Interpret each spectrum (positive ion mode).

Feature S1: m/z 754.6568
    (79.054,6) (C6H7+)
    (81.070,36) (C6H9+)
    (83.086,28) (C6H11+)
    (85.101,8) (C6H13+)
    (93.070,5) (C7H9+)
    (95.086,44) (C7H11+)
    (97.101,37) (C7H13+)
    (101.989,3)
    (107.086,19) (C8H11+)
    (109.101,26) (C8H13+)
    (121.101,8) (C9H13+)
    (123.116,5) (C9H15+)
    (125.096,30) (C8H13O+)
    (135.117,13) (C10H15+)
    (143.106,5) (C8H15O2+)
    (149.133,6) (C11H17+)
    (199.133,5) (C11H19O3+)
    (227.058,3)
    (234.828,3)
    (239.238,7) (C16H31O+)
    (265.253,6) (C18H33O+)
    (313.273,63) (C19H37O3+)
    (339.290,42) (C21H39O3+)
    (455.373,32) (C27H51O5+)
    (481.389,100) (C29H53O5+)
    (488.996,4)
    (577.518,44) (C37H69O4+ (C8H19NO3 lost))
    (719.618,68) (C45H83O6+ (H2O + NH3 lost))
Ion formula probably C45H88NO7+. tR 1315 s.

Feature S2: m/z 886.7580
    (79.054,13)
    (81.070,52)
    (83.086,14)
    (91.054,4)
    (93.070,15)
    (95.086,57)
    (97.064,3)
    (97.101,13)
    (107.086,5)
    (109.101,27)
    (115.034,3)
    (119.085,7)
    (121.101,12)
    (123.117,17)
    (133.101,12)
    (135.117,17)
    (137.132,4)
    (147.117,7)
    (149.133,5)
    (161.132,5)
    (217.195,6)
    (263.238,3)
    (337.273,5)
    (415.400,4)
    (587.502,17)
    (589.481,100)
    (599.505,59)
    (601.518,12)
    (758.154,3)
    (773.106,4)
Small ions: 161.132 C12H17+, 149.133 C11H17+, 147.117 C11H15+, 135.117 C10H15+, 133.101 C10H13+, 123.117 C9H15+, 121.101 C9H13+, 119.085 C9H11+, 109.101 C8H13+, 107.086 C8H11+, 97.101 C7H13+, 95.086 C7H11+, 93.070 C7H9+, 83.086 C6H11+, 81.070 C6H9+, 79.054 C6H7+. tR 1316 s.

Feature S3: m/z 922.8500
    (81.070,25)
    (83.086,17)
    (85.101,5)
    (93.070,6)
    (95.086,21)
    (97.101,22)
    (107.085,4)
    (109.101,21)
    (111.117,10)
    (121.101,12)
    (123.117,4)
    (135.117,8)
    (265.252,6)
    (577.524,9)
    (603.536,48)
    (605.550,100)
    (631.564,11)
Small ions: 135.117 C10H15+, 121.101 C9H13+, 111.117 C8H15+, 109.101 C8H13+, 97.101 C7H13+, 95.086 C7H11+, 93.070 C7H9+, 83.086 C6H11+, 81.070 C6H9+. tR 1317 s.

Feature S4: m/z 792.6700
    (81.070,13) (C6H9+)
    (83.086,13) (C6H11+)
    (91.054,3)
    (95.086,17) (C7H11+)
    (109.101,48) (C8H13+)
    (121.101,15) (C9H13+)
    (123.117,4) (C9H15+)
    (135.117,10) (C10H15+)
    (173.118,6) (C9H17O3+)
    (265.252,5) (C18H33O+)
    (372.784,3)
    (483.853,3)
    (493.389,100) (C30H53O5+)
    (603.535,35) (C39H71O4+ (C9H19NO3 lost))
    (700.408,3)
Likely formula C48H86O7 ([M+NH4]+, ion C48H90NO7+). Likely class: Glycerolipids. (p = 0.96). tR 1317 s.

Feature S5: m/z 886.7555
    (79.054,5) (C6H7+)
    (81.070,50) (C6H9+)
    (83.086,19) (C6H11+)
    (91.054,6) (C7H7+)
    (93.070,11) (C7H9+)
    (95.086,61) (C7H11+)
    (97.101,6) (C7H13+)
    (105.070,4) (C8H9+)
    (107.086,7) (C8H11+)
    (109.101,29) (C8H13+)
    (111.117,4) (C8H15+)
    (121.101,17) (C9H13+)
    (123.117,14) (C9H15+)
    (133.101,6) (C10H13+)
    (135.117,12) (C10H15+)
    (137.133,6) (C10H17+)
    (149.132,3)
    (151.148,5) (C11H19+)
    (161.132,3)
    (217.195,12) (C16H25+)
    (263.237,3)
    (321.104,3)
    (337.275,3)
    (446.863,3)
    (464.899,3)
    (572.323,4)
    (587.504,7) (C38H67O4+)
    (589.482,100) (C37H65O5+)
    (599.504,51) (C39H67O4+)
    (601.519,11) (C39H69O4+)
    (751.012,3)
Ion formula probably C55H100NO7+. Another ion of the same compound would help confirm this. (p = 0.83). tR 1318 s.

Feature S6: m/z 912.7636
    (79.054,15) (C6H7+)
    (81.070,58) (C6H9+)
    (83.086,15) (C6H11+)
    (91.054,7) (C7H7+)
    (93.070,27) (C7H9+)
    (95.086,50) (C7H11+)
    (97.102,5) (C7H13+)
    (105.070,5) (C8H9+)
    (107.086,7) (C8H11+)
    (109.101,21) (C8H13+)
    (119.085,7) (C9H11+)
    (121.101,29) (C9H13+)
    (123.117,19) (C9H15+)
    (133.102,16) (C10H13+)
    (135.117,9) (C10H15+)
    (146.858,4)
    (147.116,15) (C11H15+)
    (149.133,7) (C11H17+)
    (151.146,4)
    (161.134,5)
    (163.149,4)
    (177.165,5)
    (193.896,4)
    (219.035,4)
    (261.222,7) (C18H29O+)
    (263.239,5)
    (279.232,10) (C18H31O2+)
    (599.505,91) (C39H67O4+)
    (615.498,100) (C39H67O5+)
    (763.805,6)
Ion formula probably C57H102NO7+. tR 1319 s.

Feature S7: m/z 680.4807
    (327.078,14) (C18H16O4P+)
    (383.141,34) (C22H24O4P+)
    (439.203,55) (C26H32O4P+)
    (495.266,100) (C30H40O4P+ (C12H27N lost))
    (551.329,52) (C34H48O4P+ (C8H19N lost))
    (607.392,53) (C38H56O4P+ (C4H11N lost))
    (663.453,32) (C42H64O4P+ (NH3 lost))
Likely Tris(2,4-di-tert-butylphenyl)phosphate, CC(C)(C)c1ccc(OP(=O)(Oc2ccc(C(C)(C)C)cc2C(C)(C)C)Oc2ccc(C(C)(C)C)cc2C(C)(C)C)c(C(C)(C)C)c1 (C42H63O4P, [M+NH4]+). Likely class: Organic phosphoric acids and derivatives. (p = 0.84). tR 1319 s.
Chance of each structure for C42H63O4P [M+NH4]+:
  Tris(2,4-di-tert-butylphenyl)phosphate, CC(C)(C)c1ccc(OP(=O)(Oc2ccc(C(C)(C)C)cc2C(C)(C)C)Oc2ccc(C(C)(C)C)cc2C(C)(C)C)c(C(C)(C)C)c1: 0.84
  not listed: 0.16

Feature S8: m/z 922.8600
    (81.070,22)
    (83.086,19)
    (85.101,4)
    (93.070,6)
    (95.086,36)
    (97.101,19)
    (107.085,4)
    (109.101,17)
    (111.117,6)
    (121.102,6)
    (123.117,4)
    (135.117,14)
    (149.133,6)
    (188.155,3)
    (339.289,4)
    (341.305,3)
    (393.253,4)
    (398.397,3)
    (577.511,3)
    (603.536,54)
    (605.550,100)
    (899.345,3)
Small ions: 149.133 C11H17+, 135.117 C10H15+, 121.102 C9H13+, 111.117 C8H15+, 109.101 C8H13+, 97.101 C7H13+, 95.086 C7H11+, 93.070 C7H9+, 83.086 C6H11+, 81.070 C6H9+. tR 1321 s.

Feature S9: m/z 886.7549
    (79.055,7) (C6H7+)
    (81.070,55) (C6H9+)
    (83.086,15) (C6H11+)
    (91.054,5) (C7H7+)
    (93.070,13) (C7H9+)
    (95.086,61) (C7H11+)
    (97.101,14) (C7H13+)
    (105.070,4) (C8H9+)
    (107.086,6) (C8H11+)
    (109.101,30) (C8H13+)
    (111.117,3)
    (119.086,3)
    (121.101,21) (C9H13+)
    (123.117,19) (C9H15+)
    (133.101,6) (C10H13+)
    (135.117,14) (C10H15+)
    (137.132,5) (C10H17+)
    (147.117,5) (C11H15+)
    (151.148,4) (C11H19+)
    (161.133,6) (C12H17+)
    (175.148,4)
    (217.196,4) (C16H25+)
    (263.237,5) (C18H31O+)
    (337.273,3)
    (564.329,4)
    (587.502,11) (C38H67O4+)
    (589.481,100) (C37H65O5+)
    (599.504,73) (C39H67O4+)
    (601.515,4)
    (624.493,3)
    (722.110,3)
Ion formula probably C55H100NO7+. Another ion of the same compound would help confirm this. (p = 0.86). tR 1324 s.

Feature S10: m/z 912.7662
    (79.054,23) (C6H7+)
    (81.070,67) (C6H9+)
    (83.086,16) (C6H11+)
    (88.093,3)
    (91.054,6) (C7H7+)
    (93.070,25) (C7H9+)
    (94.014,3)
    (95.086,59) (C7H11+)
    (97.101,4) (C7H13+)
    (105.070,6) (C8H9+)
    (107.085,19) (C8H11+)
    (109.101,27) (C8H13+)
    (121.101,33) (C9H13+)
    (123.117,19) (C9H15+)
    (133.101,6) (C10H13+)
    (135.117,20) (C10H15+)
    (137.133,4)
    (147.117,14) (C11H15+)
    (149.133,14) (C11H17+)
    (161.133,17) (C12H17+)
    (175.149,5) (C13H19+)
    (232.961,4)
    (243.210,4) (C18H27+)
    (265.976,4)
    (279.232,21) (C18H31O2+)
    (465.040,4)
    (597.489,5) (C39H65O4+)
    (599.415,6)
    (599.504,98) (C39H67O4+)
    (615.498,100) (C39H67O5+)
    (617.519,7)
Ion formula probably C57H102NO7+. tR 1324 s.

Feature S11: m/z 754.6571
    (81.070,27) (C6H9+)
    (83.086,28) (C6H11+)
    (85.102,7) (C6H13+)
    (95.086,36) (C7H11+)
    (97.101,24) (C7H13+)
    (107.086,19) (C8H11+)
    (109.101,6) (C8H13+)
    (121.101,6) (C9H13+)
    (125.096,23) (C8H13O+)
    (189.131,5)
    (239.238,8) (C16H31O+)
    (255.973,5)
    (313.273,40) (C19H37O3+)
    (339.290,32) (C21H39O3+)
    (455.373,27) (C27H51O5+)
    (481.389,100) (C29H53O5+)
    (577.517,53) (C37H69O4+ (C8H19NO3 lost))
    (719.618,54) (C45H83O6+ (H2O + NH3 lost))
Ion formula probably C45H88NO7+. tR 1326 s.

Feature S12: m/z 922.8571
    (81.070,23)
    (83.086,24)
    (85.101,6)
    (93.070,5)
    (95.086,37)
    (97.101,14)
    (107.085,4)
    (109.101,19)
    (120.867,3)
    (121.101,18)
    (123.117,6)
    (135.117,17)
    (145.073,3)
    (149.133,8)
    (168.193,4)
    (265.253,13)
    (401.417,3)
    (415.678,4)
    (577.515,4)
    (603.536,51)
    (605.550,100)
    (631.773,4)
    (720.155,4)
Small ions: 149.133 C11H17+, 135.117 C10H15+, 123.117 C9H15+, 121.101 C9H13+, 109.101 C8H13+, 97.101 C7H13+, 95.086 C7H11+, 85.101 C6H13+, 83.086 C6H11+, 81.070 C6H9+. tR 1327 s.

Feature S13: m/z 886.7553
    (79.055,7) (C6H7+)
    (81.070,74) (C6H9+)
    (83.086,20) (C6H11+)
    (85.101,4) (C6H13+)
    (91.055,7) (C7H7+)
    (93.070,10) (C7H9+)
    (95.086,88) (C7H11+)
    (97.101,10) (C7H13+)
    (99.080,5) (C6H11O+)
    (105.070,5) (C8H9+)
    (107.085,17) (C8H11+)
    (109.101,41) (C8H13+)
    (111.117,5) (C8H15+)
    (121.102,18) (C9H13+)
    (123.117,18) (C9H15+)
    (133.102,15) (C10H13+)
    (135.117,19) (C10H15+)
    (137.132,9) (C10H17+)
    (149.133,6) (C11H17+)
    (151.149,5) (C11H19+)
    (175.148,7) (C13H19+)
    (217.196,5) (C16H25+)
    (235.206,5) (C16H27O+)
    (263.236,8) (C18H31O+)
    (316.968,4)
    (491.402,5)
    (531.060,5)
    (587.502,21) (C38H67O4+)
    (589.480,100) (C37H65O5+)
    (599.503,66) (C39H67O4+)
    (601.522,9) (C39H69O4+)
    (713.861,5)
Ion formula probably C55H100NO7+. tR 1329 s.

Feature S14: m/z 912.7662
    (79.055,9) (C6H7+)
    (81.070,54) (C6H9+)
    (83.086,7) (C6H11+)
    (91.910,5)
    (93.070,26) (C7H9+)
    (95.086,36) (C7H11+)
    (97.101,4)
    (107.086,9) (C8H11+)
    (109.101,10) (C8H13+)
    (119.086,9) (C9H11+)
    (121.101,25) (C9H13+)
    (123.117,6) (C9H15+)
    (133.101,7) (C10H13+)
    (135.117,10) (C10H15+)
    (136.985,4)
    (147.116,9) (C11H15+)
    (149.132,4) (C11H17+)
    (207.015,4)
    (222.010,4)
    (237.180,4)
    (279.234,7)
    (281.078,5)
    (305.790,4)
    (332.237,4) (C24H30N+)
    (542.879,4)
    (596.112,5)
    (599.503,95) (C39H67O4+)
    (615.498,100) (C39H67O5+)
    (617.517,7) (C39H69O5+)
Ion formula probably C57H102NO7+. tR 1330 s.

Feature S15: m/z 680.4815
    (110.082,4)
    (170.206,5)
    (327.076,19)
    (383.140,34) (C22H24O4P+)
    (439.203,59) (C26H32O4P+)
    (495.266,100) (C30H40O4P+ (C12H27N lost))
    (551.328,52) (C34H48O4P+ (C8H19N lost))
    (607.389,54) (C38H56O4P+ (C4H11N lost))
    (663.452,29) (C42H64O4P+ (NH3 lost))
Likely Tris(2,4-di-tert-butylphenyl)phosphate, CC(C)(C)c1ccc(OP(=O)(Oc2ccc(C(C)(C)C)cc2C(C)(C)C)Oc2ccc(C(C)(C)C)cc2C(C)(C)C)c(C(C)(C)C)c1 (C42H63O4P, [M+NH4]+). Likely class: Organic phosphoric acids and derivatives. (p = 0.84). tR 1331 s.
Chance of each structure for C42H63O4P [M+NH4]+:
  Tris(2,4-di-tert-butylphenyl)phosphate, CC(C)(C)c1ccc(OP(=O)(Oc2ccc(C(C)(C)C)cc2C(C)(C)C)Oc2ccc(C(C)(C)C)cc2C(C)(C)C)c(C(C)(C)C)c1: 0.84
  not listed: 0.16

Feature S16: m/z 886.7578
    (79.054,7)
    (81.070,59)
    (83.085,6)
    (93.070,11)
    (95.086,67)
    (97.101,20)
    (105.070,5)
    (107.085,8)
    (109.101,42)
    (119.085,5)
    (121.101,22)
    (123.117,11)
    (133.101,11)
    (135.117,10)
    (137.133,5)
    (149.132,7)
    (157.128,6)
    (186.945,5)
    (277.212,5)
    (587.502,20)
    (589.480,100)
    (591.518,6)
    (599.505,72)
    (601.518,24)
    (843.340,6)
Small ions: 149.132 C11H17+, 135.117 C10H15+, 133.101 C10H13+, 123.117 C9H15+, 121.101 C9H13+, 119.085 C9H11+, 109.101 C8H13+, 107.085 C8H11+, 105.070 C8H9+, 97.101 C7H13+, 95.086 C7H11+, 93.070 C7H9+, 83.085 C6H11+, 81.070 C6H9+, 79.054 C6H7+. tR 1331 s.

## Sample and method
Organism: Fusarium culmorum
Instrument: Q-Exactive
Study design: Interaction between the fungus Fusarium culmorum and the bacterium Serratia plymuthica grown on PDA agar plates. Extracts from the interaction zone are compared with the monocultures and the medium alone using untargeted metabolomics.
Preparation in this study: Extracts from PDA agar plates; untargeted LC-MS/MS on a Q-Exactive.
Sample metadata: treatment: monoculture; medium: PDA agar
Project: Fusarium - Serratia Interaction
Tags: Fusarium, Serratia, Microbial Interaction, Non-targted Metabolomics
